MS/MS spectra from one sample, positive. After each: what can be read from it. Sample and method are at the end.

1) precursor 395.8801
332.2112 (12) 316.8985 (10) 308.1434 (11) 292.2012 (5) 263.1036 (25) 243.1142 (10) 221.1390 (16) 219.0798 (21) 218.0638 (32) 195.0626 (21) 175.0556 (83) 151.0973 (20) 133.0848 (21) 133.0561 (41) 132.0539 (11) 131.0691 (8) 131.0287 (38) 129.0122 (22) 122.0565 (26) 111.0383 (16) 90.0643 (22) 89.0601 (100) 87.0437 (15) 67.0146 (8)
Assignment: No confident formula. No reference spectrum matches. RT = 11.5 min

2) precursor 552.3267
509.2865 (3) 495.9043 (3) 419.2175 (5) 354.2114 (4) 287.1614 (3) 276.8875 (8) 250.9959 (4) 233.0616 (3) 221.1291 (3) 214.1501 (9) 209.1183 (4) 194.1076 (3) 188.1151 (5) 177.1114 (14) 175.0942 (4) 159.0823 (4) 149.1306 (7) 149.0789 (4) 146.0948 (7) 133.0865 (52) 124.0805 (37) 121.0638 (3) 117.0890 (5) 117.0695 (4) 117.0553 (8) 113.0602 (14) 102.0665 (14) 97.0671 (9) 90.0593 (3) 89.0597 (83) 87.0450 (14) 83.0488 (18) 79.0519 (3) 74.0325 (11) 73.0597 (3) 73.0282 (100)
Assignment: No confident formula. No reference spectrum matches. RT = 11.7 min

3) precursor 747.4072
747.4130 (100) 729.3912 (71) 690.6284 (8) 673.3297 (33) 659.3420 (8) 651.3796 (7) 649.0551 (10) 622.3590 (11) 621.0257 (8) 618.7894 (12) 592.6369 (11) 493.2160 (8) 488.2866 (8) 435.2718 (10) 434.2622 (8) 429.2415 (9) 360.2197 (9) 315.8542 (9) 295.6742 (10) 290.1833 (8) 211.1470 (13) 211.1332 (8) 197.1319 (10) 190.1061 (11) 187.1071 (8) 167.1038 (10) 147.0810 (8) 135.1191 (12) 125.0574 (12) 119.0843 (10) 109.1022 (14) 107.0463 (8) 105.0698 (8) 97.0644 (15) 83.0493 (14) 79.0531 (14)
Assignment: No confident formula. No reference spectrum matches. RT = 10.2 min

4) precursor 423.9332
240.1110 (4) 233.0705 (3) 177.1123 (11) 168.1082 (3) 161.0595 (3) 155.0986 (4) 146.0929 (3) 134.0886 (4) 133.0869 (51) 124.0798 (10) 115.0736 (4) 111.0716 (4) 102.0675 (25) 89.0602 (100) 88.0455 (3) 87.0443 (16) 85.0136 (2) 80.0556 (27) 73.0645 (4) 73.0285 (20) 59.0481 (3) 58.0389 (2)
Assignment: No confident formula. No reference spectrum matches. RT = 11.8 min

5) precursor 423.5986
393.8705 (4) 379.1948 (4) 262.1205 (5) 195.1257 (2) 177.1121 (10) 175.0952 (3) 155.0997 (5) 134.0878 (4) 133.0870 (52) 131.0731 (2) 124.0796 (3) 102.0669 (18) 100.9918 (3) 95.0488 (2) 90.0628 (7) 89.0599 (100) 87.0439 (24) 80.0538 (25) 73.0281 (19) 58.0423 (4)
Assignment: No confident formula. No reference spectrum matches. RT = 11.8 min

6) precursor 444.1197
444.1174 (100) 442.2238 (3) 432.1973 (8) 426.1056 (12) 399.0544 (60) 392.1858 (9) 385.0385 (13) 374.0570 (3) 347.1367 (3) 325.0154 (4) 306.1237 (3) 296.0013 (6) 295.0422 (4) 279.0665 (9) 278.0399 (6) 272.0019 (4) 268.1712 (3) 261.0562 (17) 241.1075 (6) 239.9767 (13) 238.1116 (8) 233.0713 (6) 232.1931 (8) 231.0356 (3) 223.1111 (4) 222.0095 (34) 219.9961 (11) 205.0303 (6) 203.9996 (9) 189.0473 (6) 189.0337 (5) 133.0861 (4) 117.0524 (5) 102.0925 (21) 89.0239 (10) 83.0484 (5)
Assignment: No confident formula. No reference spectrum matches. RT = 10.1 min

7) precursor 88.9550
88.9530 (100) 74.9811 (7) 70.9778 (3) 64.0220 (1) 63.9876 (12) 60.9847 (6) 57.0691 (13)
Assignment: Likely inorganic or metal-containing ion. RT = 9.8 min

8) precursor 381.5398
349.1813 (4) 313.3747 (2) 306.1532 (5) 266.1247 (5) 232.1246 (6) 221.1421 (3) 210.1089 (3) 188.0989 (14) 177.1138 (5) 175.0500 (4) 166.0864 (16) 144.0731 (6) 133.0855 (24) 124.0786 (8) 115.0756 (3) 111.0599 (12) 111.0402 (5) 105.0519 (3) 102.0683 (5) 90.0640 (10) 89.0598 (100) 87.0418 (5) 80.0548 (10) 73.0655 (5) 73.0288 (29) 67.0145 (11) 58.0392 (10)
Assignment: No confident formula. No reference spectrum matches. RT = 11.4 min

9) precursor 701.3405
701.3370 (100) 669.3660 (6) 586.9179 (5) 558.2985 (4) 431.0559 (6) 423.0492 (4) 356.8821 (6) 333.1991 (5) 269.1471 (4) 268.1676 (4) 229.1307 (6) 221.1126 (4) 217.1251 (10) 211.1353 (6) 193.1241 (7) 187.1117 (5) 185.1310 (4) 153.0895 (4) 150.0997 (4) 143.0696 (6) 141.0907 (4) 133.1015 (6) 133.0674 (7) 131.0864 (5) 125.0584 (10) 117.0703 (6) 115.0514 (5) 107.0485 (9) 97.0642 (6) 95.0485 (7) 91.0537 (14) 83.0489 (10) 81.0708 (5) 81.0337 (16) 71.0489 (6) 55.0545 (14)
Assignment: Ranked ion formulas (unconfirmed): C37H48F3N4O4S+, score 0.30. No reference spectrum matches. RT = 10.2 min

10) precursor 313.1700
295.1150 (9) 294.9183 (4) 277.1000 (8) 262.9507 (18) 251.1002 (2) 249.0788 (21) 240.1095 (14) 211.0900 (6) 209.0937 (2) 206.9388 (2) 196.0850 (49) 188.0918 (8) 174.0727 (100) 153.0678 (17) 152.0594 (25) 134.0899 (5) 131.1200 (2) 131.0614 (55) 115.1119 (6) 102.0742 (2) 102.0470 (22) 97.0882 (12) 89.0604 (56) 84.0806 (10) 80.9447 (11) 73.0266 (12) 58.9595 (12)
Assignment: No confident formula. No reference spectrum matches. RT = 10.8 min

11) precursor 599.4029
599.4036 (100)(precursor) 582.4031 (7)(C30H54N4O7+•) 581.3918 (57)(C30H53N4O7+) 563.3782 (18) 539.9486 (9) 471.3497 (8)(C28H45N3O3+•) 454.3313 (14) 386.2405 (7) 355.2225 (43)(C18H31N2O5+) 354.2393 (9)(C18H32N3O4+) 337.2123 (21)(C18H29N2O4+) 336.2293 (8)(C18H30N3O3+) 333.2057 (7) 303.1923 (7)(C14H27N2O5+) 276.1768 (7)(C20H22N+) 245.1881 (7)(C12H25N2O3+) 228.1593 (17)(C12H22NO3+) 227.1735 (8) 223.1506 (7) 216.1298 (8) 210.1478 (23)(C10H18N4O+•) 177.1010 (8) 166.1596 (7)(C11H20N+) 161.0860 (8) 151.1092 (8)(C5H15N2O3+) 141.0887 (8) 131.0822 (9)(C5H11N2O2+) 128.0750 (8) 99.0448 (8)(C5H7O2+) 97.0649 (16)(C6H9O+) 95.0852 (8)(C7H11+) 93.0694 (10)(C7H9+) 83.0487 (26)(C5H7O+) 81.0672 (8) 81.0323 (7)(C3H3N3+•) 79.0528 (11)
Assignment: Ion C30H55N4O8+, likely [M+H]+ of C30H54N4O8; structure open. A better scan would help confirm this. RT = 10.5 min.
Chance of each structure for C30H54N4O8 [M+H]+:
- O=C(O)CCCCC(=O)NCCCCCCNC(=O)CCCCC(=O)NCCCCCCNC(=O)CCCCC(=O)O (in silico): 11%
- O=C(O)CCCCCNC(=O)CCCCCNC(=O)CCCCCNC(=O)CCCCCNC(=O)CCCCC(=O)O: 5%
- O=C(O)CCCCCNC(=O)CCCCCNC(=O)CCCCC(=O)NCCCCCC(=O)NCCCCCC(=O)O: 3%
- something else: 81%

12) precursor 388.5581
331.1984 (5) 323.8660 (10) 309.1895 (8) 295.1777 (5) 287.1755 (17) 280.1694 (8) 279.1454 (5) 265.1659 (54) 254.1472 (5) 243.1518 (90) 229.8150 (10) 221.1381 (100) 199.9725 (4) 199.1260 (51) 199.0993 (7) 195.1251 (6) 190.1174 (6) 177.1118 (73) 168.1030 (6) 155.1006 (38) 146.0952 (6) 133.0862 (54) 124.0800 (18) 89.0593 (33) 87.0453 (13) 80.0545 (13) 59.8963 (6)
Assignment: No confident formula. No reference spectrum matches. RT = 11.5 min

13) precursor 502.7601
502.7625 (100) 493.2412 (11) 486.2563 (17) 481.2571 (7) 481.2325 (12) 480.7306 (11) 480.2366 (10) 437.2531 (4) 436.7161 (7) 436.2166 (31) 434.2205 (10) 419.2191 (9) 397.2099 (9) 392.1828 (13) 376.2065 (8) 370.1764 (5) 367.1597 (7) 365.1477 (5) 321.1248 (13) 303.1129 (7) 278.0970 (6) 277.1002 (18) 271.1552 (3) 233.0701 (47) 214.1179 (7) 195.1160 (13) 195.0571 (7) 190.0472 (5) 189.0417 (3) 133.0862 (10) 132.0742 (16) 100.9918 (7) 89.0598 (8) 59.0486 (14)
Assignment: No confident formula. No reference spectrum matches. RT = 11.0 min

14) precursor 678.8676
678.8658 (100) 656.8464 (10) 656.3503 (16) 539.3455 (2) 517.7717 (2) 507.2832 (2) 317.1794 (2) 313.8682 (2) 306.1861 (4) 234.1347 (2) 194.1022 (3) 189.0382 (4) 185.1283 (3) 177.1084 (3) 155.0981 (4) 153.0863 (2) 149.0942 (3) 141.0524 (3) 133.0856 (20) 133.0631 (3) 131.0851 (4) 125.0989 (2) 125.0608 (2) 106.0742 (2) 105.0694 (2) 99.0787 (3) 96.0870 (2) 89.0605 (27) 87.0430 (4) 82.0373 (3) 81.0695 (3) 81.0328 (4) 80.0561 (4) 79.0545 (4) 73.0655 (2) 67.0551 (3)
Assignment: No confident formula. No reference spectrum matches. RT = 11.9 min

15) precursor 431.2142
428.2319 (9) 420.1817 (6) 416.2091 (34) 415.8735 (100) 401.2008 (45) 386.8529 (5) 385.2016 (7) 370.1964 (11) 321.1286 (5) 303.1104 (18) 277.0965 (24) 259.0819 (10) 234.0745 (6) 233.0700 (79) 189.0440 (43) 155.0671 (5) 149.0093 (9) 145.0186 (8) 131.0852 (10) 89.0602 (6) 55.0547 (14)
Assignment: No confident formula. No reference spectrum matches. RT = 11.6 min

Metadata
Organism: Mus musculus
Instrument: 6545 Q-TOF LC/MS
Preparation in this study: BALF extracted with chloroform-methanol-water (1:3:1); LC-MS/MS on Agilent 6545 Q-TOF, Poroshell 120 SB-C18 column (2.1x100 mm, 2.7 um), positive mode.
Treatment: untreated
Material: bronchoalveolar lavage fluid
Extract: chloroform-methanol-water (1:3:1)
Health: healthy
Latitude and longitude as deposited: 40.00 N, 83.02 W
Study: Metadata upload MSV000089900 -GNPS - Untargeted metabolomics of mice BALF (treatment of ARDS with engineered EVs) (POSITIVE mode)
